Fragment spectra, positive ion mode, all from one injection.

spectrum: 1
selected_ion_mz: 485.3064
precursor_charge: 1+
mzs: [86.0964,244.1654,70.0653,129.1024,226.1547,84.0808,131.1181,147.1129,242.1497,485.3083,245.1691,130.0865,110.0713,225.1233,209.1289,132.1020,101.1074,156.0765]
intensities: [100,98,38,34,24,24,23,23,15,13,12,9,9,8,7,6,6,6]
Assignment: C22H41N6O6+; most likely C22H40N6O6 as [M+H]+. No structure assigned. Retention 20 s.
Assigned peaks: 70.0653 C4H8N+; 84.0808 C5H10N+; 86.0964 C5H12N+; 101.1074 C5H13N2+; 110.0713 C5H8N3+; 129.1024 C6H13N2O+; 130.0865 C6H12NO2+; 131.1181 C6H15N2O+; 132.1020 C6H14NO2+; 147.1129 C6H15N2O2+; 156.0765 C6H10N3O2+; 209.1289 C11H17N2O2+; 225.1233 C11H17N2O3+; 226.1547 C11H20N3O2+; 242.1497 C11H20N3O3+; 244.1654 C11H22N3O3+; 485.3083 C22H41N6O6+ precursor
Ranked candidates for C22H40N6O6 [M+H]+: CCC(C)C(N)C(=O)NC(CCC(N)=O)C(=O)N1CCCC1C(=O)NC(CCCCN)C(=O)O (in silico) (0.07); CC(C)CC(N)C(=O)NC(CCC(N)=O)C(=O)N1CCCC1C(=O)NC(CCCCN)C(=O)O (in silico) (0.05); something else (0.88)

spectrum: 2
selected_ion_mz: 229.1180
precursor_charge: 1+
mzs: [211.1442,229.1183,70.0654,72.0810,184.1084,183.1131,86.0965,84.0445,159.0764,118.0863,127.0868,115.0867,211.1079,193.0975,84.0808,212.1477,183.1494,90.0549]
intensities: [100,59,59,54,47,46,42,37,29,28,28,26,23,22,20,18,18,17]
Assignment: The ion is C10H17N2O4+. Retention 21 s.
Assigned peaks: 70.0654 C4H8N+; 72.0810 C4H10N+; 84.0445 C4H6NO+; 84.0808 C5H10N+; 86.0965 C5H12N+; 90.0549 C3H8NO2+; 115.0867 C5H11N2O+; 118.0863 C5H12NO2+; 127.0868 C6H11N2O+; 159.0764 C6H11N2O3+ loss of C4H6O; 183.1131 C9H15N2O2+ loss of CH2O2; 193.0975 C10H13N2O2+ loss of 2 H2O; 211.1079 C10H15N2O3+ loss of H2O; 229.1183 C10H17N2O4+ precursor

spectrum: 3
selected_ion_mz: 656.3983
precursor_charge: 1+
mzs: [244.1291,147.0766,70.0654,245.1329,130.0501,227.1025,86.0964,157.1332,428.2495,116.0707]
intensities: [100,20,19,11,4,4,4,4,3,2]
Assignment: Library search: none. Tentative formulas, best first: C30H54N7O9+ 0.21. By mass alone: 147.0766 C5H11N2O3+, 70.0654 C4H8N+. Retention 55 s.

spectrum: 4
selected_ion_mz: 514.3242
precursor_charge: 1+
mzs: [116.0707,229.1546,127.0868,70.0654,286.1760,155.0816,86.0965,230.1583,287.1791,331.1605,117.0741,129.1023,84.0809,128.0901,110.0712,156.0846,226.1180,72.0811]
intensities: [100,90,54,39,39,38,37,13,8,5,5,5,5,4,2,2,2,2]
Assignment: C24H44N5O7+; most likely C24H43N5O7 as [M+H]+. No structure assigned. Retention 56 s.
Assigned peaks: 70.0654 C4H8N+; 84.0809 C5H10N+; 86.0965 C5H12N+; 116.0707 C5H10NO2+; 127.0868 C6H11N2O+; 129.1023 C6H13N2O+; 155.0816 C7H11N2O2+; 229.1546 C11H21N2O3+; 286.1760 C13H24N3O4+; 331.1605 C13H23N4O6+

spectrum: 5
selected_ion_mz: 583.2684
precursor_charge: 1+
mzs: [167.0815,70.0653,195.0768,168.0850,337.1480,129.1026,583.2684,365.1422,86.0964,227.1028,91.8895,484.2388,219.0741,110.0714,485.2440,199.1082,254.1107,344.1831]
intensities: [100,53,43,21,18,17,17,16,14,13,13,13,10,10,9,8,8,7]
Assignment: C23H40N6NaO10+; most likely C23H40N6O10 as [M+Na]+. No structure assigned. This ion alone may not settle the call. Retention 61 s.
Assigned peaks: 70.0653 C4H8N+; 86.0964 C5H12N+; 110.0714 C5H8N3+; 129.1026 C6H13N2O+; 167.0815 C8H11N2O2+; 195.0768 C9H11N2O3+; 199.1082 C9H15N2O3+; 219.0741 C9H12N2NaO3+; 227.1028 C10H15N2O4+; 583.2684 C23H40N6NaO10+ precursor

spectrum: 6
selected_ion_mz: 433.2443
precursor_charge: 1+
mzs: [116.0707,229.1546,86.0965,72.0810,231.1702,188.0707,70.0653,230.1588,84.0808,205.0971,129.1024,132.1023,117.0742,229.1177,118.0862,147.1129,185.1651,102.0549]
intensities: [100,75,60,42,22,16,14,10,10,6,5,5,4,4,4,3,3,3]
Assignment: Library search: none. Tentative formulas, best first: C22H33N4O5+ 0.43. By mass alone: 116.0707 C5H10NO2+, 86.0965 C5H12N+, 84.0808 C5H10N+, 72.0810 C4H10N+, 70.0653 C4H8N+. Retention 63 s.

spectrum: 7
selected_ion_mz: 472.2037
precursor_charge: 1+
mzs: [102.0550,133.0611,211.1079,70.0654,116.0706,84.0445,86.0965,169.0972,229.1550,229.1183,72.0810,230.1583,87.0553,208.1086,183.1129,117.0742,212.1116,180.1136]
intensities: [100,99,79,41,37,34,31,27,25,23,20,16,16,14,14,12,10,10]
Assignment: Best ion formula, uncertain: C19H30N5O9+. Retention 69 s.
Assigned peaks: 70.0654 C4H8N+; 72.0810 C4H10N+; 84.0445 C4H6NO+; 86.0965 C5H12N+; 87.0553 C3H7N2O+; 102.0550 C4H8NO2+; 116.0706 C5H10NO2+; 133.0611 C4H9N2O3+; 169.0972 C8H13N2O2+; 180.1136 C9H14N3O+; 183.1129 C9H15N2O2+; 208.1086 C10H14N3O2+; 211.1079 C10H15N2O3+; 229.1183 C10H17N2O4+; 229.1550 C11H21N2O3+

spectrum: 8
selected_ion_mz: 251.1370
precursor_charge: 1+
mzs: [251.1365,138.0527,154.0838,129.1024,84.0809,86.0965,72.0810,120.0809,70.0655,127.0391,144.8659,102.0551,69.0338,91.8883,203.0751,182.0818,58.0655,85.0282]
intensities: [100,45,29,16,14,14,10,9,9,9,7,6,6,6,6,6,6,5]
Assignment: C11H20N2NaO3+; most likely C11H20N2O3 as [M+Na]+. No structure assigned. A better scan would help confirm this. Retention 79 s.
Assigned peaks: 58.0655 C3H8N+; 69.0338 C4H5O+; 70.0655 C4H8N+; 72.0810 C4H10N+; 84.0809 C5H10N+; 85.0282 C4H5O2+; 86.0965 C5H12N+; 102.0551 C4H8NO2+; 120.0809 C8H10N+; 127.0391 C6H7O3+; 129.1024 C6H13N2O+; 138.0527 C5H9NNaO2+; 154.0838 C6H13NNaO2+ loss of C5H7NO; 182.0818 C9H12NO3+ loss of C2H8NNa; 251.1365 C11H20N2NaO3+ precursor
Ranked candidates for C11H20N2O3 [M+Na]+: Leucylproline, CC(C)CC(N)C(=O)N1CCCC1C(=O)O (0.11); Pro-ile, CCC(C)C(NC(=O)C1CCCN1)C(=O)O (0.03); H-Ile-Pro-OH, CCC(C)C(N)C(=O)N1CCCC1C(=O)O (0.03); something else (0.83)

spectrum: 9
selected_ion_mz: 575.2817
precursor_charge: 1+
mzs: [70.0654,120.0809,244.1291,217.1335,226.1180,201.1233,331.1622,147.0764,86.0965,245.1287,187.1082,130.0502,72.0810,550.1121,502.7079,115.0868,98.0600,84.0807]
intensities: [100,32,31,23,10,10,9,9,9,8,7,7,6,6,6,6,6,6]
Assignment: [M+H]+ of C27H38N6O8; a weak lead is NC(=O)CCC(NC(=O)C1CCCN1C(=O)C1CCCN1C(=O)C(N)Cc1ccccc1)C(=O)NC(CO)C(=O)O or something close to it. Retention 82 s.
Assigned peaks: 70.0654 C4H8N+; 72.0810 C4H10N+; 84.0807 C5H10N+; 86.0965 C5H12N+; 98.0600 C5H8NO+; 115.0868 C5H11N2O+; 120.0809 C8H10N+; 130.0502 C5H8NO3+; 147.0764 C5H11N2O3+; 187.1082 C8H15N2O3+; 201.1233 C9H17N2O3+; 217.1335 C13H17N2O+; 226.1180 C10H16N3O3+; 244.1291 C10H18N3O4+; 245.1287 C14H17N2O2+; 331.1622 C13H23N4O6+
Ranked candidates for C27H38N6O8 [M+H]+: NC(=O)CCC(NC(=O)C1CCCN1C(=O)C1CCCN1C(=O)C(N)Cc1ccccc1)C(=O)NC(CO)C(=O)O (0.52); something else (0.48)

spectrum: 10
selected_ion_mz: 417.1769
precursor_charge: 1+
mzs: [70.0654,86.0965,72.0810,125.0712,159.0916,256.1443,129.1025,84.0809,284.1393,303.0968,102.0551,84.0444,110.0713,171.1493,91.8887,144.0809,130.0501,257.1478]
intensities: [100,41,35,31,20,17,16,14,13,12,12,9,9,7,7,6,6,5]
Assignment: [M+H]+ of C20H24N4O6; a weak lead is O=C(O)CC(NC(=O)C(Cc1c[nH]c2ccccc12)NC(=O)C1CCCN1)C(=O)O or something close to it. Retention 118 s.
Assigned peaks: 70.0654 C4H8N+; 72.0810 C4H10N+; 84.0444 C4H6NO+; 84.0809 C5H10N+; 86.0965 C5H12N+; 102.0551 C4H8NO2+; 110.0713 C5H8N3+; 125.0712 C6H9N2O+; 129.1025 C6H13N2O+; 130.0501 C5H8NO3+; 144.0809 C10H10N+; 159.0916 C10H11N2+; 171.1493 C9H19N2O+; 256.1443 C15H18N3O+; 284.1393 C16H18N3O2+; 303.0968 C15H15N2O5+
Ranked candidates for C20H24N4O6 [M+H]+: O=C(O)CC(NC(=O)C(Cc1c[nH]c2ccccc12)NC(=O)C1CCCN1)C(=O)O (0.70); something else (0.30)

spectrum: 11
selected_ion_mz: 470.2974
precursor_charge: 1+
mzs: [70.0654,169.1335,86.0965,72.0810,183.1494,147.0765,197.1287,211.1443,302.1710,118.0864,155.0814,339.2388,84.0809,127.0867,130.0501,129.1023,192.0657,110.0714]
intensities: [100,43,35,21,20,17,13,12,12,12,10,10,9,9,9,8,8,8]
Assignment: C22H40N5O6+; most likely C22H39N5O6 as [M+H]+. No structure assigned. Likely class: Polypeptides. A better scan would help confirm this. Retention 131 s.
Assigned peaks: 70.0654 C4H8N+; 72.0810 C4H10N+; 84.0809 C5H10N+; 86.0965 C5H12N+; 110.0714 C5H8N3+; 118.0864 C5H12NO2+; 127.0867 C6H11N2O+; 129.1023 C6H13N2O+; 130.0501 C5H8NO3+; 147.0765 C5H11N2O3+; 155.0814 C7H11N2O2+; 169.1335 C9H17N2O+; 183.1494 C10H19N2O+; 192.0657 C10H10NO3+; 197.1287 C10H17N2O2+; 211.1443 C11H19N2O2+; 302.1710 C13H24N3O5+; 339.2388 C17H31N4O3+

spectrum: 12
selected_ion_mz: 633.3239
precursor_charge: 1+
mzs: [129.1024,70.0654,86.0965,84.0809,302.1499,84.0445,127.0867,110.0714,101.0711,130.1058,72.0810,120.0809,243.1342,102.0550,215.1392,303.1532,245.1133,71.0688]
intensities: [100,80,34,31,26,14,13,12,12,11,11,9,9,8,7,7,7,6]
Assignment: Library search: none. Tentative formulas, best first: C30H45N6O9+ 0.13. By mass alone: 129.1024 C6H13N2O+, 127.0867 C6H11N2O+, 120.0809 C8H10N+, 110.0714 C5H8N3+, 102.0550 C4H8NO2+, 101.0711 C4H9N2O+, 86.0965 C5H12N+, 84.0809 C5H10N+, 84.0445 C4H6NO+, 72.0810 C4H10N+, 70.0654 C4H8N+. Retention 148 s.

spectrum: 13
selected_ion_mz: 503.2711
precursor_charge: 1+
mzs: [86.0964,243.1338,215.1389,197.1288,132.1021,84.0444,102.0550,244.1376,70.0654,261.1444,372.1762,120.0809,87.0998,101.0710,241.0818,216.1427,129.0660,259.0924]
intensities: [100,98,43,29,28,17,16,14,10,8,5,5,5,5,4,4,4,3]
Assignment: [M+H]+ of C22H38N4O9; a weak lead is CC(C)CC(N)C(=O)NC(CCC(=O)O)C(=O)NC(CCC(=O)O)C(=O)NC(CC(C)C)C(=O)O or something close to it. Retention 151 s.
Assigned peaks: 70.0654 C4H8N+; 84.0444 C4H6NO+; 86.0964 C5H12N+; 101.0710 C4H9N2O+; 102.0550 C4H8NO2+; 120.0809 C8H10N+; 132.1021 C6H14NO2+; 197.1288 C10H17N2O2+; 215.1389 C10H19N2O3+; 241.0818 C10H13N2O5+; 243.1338 C11H19N2O4+; 261.1444 C11H21N2O5+; 372.1762 C16H26N3O7+
Ranked candidates for C22H38N4O9 [M+H]+: CC(C)CC(N)C(=O)NC(CCC(=O)O)C(=O)NC(CCC(=O)O)C(=O)NC(CC(C)C)C(=O)O (0.34); something else (0.66)

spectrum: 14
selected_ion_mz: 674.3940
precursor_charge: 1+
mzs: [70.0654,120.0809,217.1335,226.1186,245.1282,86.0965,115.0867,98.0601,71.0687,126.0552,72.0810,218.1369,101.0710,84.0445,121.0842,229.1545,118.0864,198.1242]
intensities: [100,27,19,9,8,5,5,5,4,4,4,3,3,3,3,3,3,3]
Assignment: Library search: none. Formula: undetermined. By mass alone: 120.0809 C8H10N+, 70.0654 C4H8N+. Retention 154 s.

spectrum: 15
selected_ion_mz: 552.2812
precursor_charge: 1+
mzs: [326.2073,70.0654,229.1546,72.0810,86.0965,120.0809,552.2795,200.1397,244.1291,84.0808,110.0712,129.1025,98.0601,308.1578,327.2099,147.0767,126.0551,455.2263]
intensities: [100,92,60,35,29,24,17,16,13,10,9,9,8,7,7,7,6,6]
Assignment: C27H39N5NaO6+; most likely C27H39N5O6 as [M+Na]+. No structure assigned. This ion alone may not settle the call. Retention 164 s.
Assigned peaks: 70.0654 C4H8N+; 72.0810 C4H10N+; 84.0808 C5H10N+; 86.0965 C5H12N+; 98.0601 C5H8NO+; 110.0712 C5H8N3+; 120.0809 C8H10N+; 126.0551 C6H8NO2+; 129.1025 C6H13N2O+; 147.0767 C5H11N2O3+; 200.1397 C9H18N3O2+; 229.1546 C11H21N2O3+; 244.1291 C10H18N3O4+; 326.2073 C16H28N3O4+; 455.2263 C22H32N4NaO5+ loss of C5H7NO; 552.2795 C27H39N5NaO6+ precursor

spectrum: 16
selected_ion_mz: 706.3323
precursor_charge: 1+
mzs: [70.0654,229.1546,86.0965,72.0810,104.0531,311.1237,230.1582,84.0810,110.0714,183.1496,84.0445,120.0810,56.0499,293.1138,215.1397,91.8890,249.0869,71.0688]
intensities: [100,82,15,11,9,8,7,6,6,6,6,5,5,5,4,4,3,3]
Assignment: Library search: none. Formula: undetermined. By mass alone: 120.0810 C8H10N+, 110.0714 C5H8N3+, 86.0965 C5H12N+, 84.0810 C5H10N+, 84.0445 C4H6NO+, 72.0810 C4H10N+, 70.0654 C4H8N+, 56.0499 C3H6N+. Retention 173 s.

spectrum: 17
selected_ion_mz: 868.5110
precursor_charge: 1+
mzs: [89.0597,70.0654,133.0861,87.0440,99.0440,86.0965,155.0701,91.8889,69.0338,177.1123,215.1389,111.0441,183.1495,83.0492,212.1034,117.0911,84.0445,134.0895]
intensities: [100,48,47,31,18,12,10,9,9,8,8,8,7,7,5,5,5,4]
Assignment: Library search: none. Formula: undetermined. By mass alone: 155.0701 C8H11O3+, 133.0861 C6H13O3+, 111.0441 C6H7O2+, 99.0440 C5H7O2+, 89.0597 C4H9O2+, 87.0440 C4H7O2+, 86.0965 C5H12N+, 83.0492 C5H7O+, 70.0654 C4H8N+, 69.0338 C4H5O+. Retention 180 s.

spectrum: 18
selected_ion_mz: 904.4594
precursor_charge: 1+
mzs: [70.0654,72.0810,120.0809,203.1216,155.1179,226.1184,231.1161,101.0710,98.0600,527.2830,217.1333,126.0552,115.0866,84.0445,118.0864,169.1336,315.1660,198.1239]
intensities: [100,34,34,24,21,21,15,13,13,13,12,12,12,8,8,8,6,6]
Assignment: Best ion formula, uncertain: C42H66N9O11S+. Retention 183 s.
Assigned peaks: 70.0654 C4H8N+; 72.0810 C4H10N+; 84.0445 C4H6NO+; 98.0600 C5H8NO+; 101.0710 C4H9N2O+; 115.0866 C5H11N2O+; 118.0864 C5H12NO2+; 120.0809 C8H10N+; 126.0552 C6H8NO2+; 155.1179 C8H15N2O+; 169.1336 C9H17N2O+; 203.1216 C9H19N2OS+; 217.1333 C13H17N2O+; 226.1184 C10H16N3O3+

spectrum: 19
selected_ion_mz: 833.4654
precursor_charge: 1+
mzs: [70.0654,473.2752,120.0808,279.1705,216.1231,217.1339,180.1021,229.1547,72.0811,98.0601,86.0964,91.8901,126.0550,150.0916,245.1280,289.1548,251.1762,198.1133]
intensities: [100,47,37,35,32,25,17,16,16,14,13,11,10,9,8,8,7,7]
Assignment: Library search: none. Formula: undetermined. By mass alone: 150.0916 C9H12NO+, 126.0550 C6H8NO2+, 120.0808 C8H10N+, 98.0601 C5H8NO+, 86.0964 C5H12N+, 72.0811 C4H10N+, 70.0654 C4H8N+. Retention 194 s.

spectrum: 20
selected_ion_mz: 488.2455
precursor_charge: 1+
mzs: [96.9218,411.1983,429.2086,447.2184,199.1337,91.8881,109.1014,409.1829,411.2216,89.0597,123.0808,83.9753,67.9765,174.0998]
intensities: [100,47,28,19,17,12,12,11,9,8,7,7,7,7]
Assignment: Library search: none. Formula: undetermined. By mass alone: 123.0808 C8H11O+, 109.1014 C8H13+, 89.0597 C4H9O2+. Retention 294 s.

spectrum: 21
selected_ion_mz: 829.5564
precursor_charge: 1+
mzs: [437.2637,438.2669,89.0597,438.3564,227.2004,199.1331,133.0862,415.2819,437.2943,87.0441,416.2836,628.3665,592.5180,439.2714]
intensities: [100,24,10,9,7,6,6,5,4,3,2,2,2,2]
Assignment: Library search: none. Formula: undetermined. By mass alone: 133.0862 C6H13O3+, 89.0597 C4H9O2+. Retention 297 s.

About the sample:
Species: Lactobacillus gasseri
Acquired on: Q Exactive
Preparation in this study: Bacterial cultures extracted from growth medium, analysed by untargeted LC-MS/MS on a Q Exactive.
Strain: G000014425 | Lactobacillus gasseri ATCC 33323 = JCM 1131
Material: bacterial culture
Time: 72 h
Treatment: bile acids added
Project: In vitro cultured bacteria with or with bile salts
Tags: Bile acids, Mono-culture
